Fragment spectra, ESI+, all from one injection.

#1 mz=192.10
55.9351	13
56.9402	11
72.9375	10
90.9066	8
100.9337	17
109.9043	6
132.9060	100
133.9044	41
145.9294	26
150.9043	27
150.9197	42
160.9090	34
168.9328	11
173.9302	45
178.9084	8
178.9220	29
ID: Likely inorganic or metal-containing ion. Confidence 0.80. It comes off at 48 s.

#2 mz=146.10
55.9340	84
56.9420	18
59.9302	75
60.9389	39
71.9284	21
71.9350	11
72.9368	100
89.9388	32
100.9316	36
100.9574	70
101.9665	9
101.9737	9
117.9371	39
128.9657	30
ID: Likely inorganic or metal-containing ion. Confidence 0.80. It comes off at 48 s.

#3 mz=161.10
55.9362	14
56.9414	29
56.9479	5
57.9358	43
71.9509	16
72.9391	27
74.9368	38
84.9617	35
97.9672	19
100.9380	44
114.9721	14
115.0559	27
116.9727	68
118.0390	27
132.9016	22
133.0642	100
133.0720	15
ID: Likely inorganic or metal-containing ion. This scan alone may not settle the call. Confidence 0.78. It comes off at 48 s.

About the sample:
Mass spectrometer: ABI Sciex 5600 TripleTOF
Preparation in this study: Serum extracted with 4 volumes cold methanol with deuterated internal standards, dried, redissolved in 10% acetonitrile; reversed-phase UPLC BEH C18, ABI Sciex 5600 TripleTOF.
Run type: standard
Run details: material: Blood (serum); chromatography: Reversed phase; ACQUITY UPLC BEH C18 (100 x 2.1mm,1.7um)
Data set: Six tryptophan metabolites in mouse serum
